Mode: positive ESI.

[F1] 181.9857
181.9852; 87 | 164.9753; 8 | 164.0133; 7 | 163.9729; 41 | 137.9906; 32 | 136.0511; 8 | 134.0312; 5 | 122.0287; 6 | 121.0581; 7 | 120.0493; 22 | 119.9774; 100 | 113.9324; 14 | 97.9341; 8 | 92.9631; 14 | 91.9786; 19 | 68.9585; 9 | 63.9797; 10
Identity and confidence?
Likely inorganic or metal-containing ion. (p = 0.80). RT = 28 s

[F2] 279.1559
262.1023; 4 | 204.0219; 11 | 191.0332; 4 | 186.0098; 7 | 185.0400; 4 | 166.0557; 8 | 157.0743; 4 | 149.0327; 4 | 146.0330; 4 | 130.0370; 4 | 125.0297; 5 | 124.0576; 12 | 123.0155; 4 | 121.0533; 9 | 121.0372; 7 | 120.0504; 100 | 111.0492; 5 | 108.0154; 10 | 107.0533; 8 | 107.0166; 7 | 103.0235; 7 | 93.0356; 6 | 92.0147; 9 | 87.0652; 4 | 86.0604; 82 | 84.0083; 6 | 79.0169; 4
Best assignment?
By mass alone: 86.0604 C4H8NO+. RT = 165 s

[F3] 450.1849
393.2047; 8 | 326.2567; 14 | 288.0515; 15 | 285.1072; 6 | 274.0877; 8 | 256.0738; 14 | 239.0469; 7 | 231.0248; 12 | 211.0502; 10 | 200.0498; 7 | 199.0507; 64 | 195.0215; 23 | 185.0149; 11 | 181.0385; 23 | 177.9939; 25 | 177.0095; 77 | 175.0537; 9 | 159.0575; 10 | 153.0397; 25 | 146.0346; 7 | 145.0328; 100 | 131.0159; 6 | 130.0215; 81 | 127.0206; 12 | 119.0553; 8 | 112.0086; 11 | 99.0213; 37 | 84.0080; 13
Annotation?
By mass alone: 84.0080 C3H2NO2+. RT = 168 s

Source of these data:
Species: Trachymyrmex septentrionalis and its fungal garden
Instrument: impact HD
This injection: latitude and longitude as deposited: 34.59 N, 78.45 W; material: fungus garden; extract: dichloromethane:methanol 2:1
Study: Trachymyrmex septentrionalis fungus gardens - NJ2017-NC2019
Tags: Trachymyrmex septentrionalis, Fungus garden, Fungus-growing ants
